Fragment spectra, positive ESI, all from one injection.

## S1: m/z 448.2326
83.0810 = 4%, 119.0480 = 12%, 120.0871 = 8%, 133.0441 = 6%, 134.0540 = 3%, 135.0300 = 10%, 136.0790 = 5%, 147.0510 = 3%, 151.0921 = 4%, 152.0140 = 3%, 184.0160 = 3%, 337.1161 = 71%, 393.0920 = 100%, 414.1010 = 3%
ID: Tentative composition C24H34NO7+. This ion alone may not settle the call. Some main peaks are unassigned, so the spectrum may be mixed. Observed at 10.1 min.

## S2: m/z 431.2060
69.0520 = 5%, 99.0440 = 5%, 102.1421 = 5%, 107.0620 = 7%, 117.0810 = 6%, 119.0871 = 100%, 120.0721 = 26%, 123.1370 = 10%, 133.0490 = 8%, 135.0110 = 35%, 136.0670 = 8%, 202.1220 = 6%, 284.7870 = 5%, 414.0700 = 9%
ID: The ion is C24H31O7+. A better scan would help confirm this. Some main peaks are unassigned, so the spectrum may be mixed. Observed at 10.1 min.

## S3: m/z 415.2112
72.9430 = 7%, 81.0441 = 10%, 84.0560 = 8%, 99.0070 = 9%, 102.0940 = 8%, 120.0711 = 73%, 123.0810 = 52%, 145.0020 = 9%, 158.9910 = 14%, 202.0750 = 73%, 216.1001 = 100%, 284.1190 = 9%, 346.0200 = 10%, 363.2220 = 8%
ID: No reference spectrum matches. No formula scored well. Observed at 10.1 min.

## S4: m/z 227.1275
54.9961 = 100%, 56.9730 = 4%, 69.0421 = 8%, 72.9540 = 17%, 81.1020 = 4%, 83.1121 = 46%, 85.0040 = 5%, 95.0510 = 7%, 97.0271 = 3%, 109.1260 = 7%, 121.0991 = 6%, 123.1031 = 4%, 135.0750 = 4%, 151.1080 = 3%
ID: The ion is C12H19O4+. A better scan would help confirm this. Some main peaks are unassigned, so the spectrum may be mixed. Observed at 10.1 min.

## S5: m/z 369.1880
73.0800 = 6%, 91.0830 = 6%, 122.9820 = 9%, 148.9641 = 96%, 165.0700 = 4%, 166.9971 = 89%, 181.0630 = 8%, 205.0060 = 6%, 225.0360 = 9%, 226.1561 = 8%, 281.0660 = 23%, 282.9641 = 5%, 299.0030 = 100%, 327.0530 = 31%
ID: Reads as siloxane background ion. A better scan would help confirm this. Confidence 0.93. Observed at 10.1 min.

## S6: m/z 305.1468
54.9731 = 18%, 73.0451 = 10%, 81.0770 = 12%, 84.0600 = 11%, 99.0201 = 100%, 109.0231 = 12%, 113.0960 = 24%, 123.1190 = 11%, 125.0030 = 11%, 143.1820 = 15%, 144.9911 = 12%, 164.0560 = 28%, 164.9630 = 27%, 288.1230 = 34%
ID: Tentative composition C14H22N2NaO4+. This ion alone may not settle the call. Observed at 10.1 min.

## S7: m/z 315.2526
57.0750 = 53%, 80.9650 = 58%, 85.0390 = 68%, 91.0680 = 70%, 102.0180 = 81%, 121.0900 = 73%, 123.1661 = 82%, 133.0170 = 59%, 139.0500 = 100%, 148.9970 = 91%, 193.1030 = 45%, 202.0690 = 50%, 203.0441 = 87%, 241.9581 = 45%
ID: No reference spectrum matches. No formula scored well. Observed at 10.1 min.

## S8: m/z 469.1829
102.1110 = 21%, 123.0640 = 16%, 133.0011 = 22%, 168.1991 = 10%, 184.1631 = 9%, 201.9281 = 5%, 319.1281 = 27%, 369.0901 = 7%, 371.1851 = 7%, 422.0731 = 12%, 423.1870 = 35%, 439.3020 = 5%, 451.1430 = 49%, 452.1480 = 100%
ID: Tentative composition C24H30NaO8+. A better scan would help confirm this. Observed at 10.1 min.

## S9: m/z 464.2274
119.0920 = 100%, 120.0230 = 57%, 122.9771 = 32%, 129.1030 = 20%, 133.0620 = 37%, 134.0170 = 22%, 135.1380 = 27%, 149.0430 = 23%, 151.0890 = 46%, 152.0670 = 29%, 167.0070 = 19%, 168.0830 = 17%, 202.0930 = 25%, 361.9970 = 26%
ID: The ion is C24H34NO8+. A better scan would help confirm this. Some main peaks are unassigned, so the spectrum may be mixed. Observed at 10.1 min.

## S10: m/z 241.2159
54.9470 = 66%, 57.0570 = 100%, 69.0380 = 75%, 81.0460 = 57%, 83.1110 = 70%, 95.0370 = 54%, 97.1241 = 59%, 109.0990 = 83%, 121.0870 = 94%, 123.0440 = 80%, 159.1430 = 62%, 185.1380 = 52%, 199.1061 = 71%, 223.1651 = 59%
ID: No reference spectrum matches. No formula scored well. Observed at 10.1 min.

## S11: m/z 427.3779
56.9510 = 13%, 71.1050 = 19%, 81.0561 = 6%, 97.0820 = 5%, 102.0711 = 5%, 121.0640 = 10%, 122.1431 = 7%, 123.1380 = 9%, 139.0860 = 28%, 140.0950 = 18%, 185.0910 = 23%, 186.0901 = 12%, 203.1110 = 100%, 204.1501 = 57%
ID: The ion is C26H51O4+. A better scan would help confirm this. Some main peaks are unassigned, so the spectrum may be mixed. Observed at 10.1 min.

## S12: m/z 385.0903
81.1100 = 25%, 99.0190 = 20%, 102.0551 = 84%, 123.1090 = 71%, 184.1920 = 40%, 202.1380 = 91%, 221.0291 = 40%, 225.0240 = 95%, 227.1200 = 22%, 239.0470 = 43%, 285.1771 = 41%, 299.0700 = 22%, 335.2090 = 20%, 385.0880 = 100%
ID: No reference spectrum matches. No formula scored well. Observed at 10.1 min.

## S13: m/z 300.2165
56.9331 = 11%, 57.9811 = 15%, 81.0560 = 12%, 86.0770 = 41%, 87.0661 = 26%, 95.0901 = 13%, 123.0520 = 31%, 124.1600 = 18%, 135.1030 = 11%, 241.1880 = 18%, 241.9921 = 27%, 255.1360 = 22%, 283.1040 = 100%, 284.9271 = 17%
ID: Tentative composition C16H30NO4+. A better scan would help confirm this. Some main peaks are unassigned, so the spectrum may be mixed. Observed at 10.1 min.

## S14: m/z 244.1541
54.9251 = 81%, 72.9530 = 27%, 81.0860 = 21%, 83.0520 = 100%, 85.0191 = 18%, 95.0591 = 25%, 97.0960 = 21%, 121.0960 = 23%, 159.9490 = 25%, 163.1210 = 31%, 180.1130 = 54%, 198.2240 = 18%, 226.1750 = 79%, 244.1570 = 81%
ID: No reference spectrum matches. No formula scored well. Observed at 10.1 min.

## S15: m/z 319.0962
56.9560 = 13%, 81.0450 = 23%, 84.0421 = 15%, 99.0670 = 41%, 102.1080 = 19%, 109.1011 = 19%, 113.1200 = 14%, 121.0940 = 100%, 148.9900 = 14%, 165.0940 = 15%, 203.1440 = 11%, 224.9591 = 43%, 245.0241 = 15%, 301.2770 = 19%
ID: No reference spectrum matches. No formula scored well. Observed at 10.1 min.

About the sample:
Species: Homo sapiens
Acquired on: Orbitrap Eclipse
This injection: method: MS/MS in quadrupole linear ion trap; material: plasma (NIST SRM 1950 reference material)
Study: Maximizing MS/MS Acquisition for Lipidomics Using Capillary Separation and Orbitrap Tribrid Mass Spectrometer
Keywords: lipidomics, nanoLC, tribrid instrument
Repository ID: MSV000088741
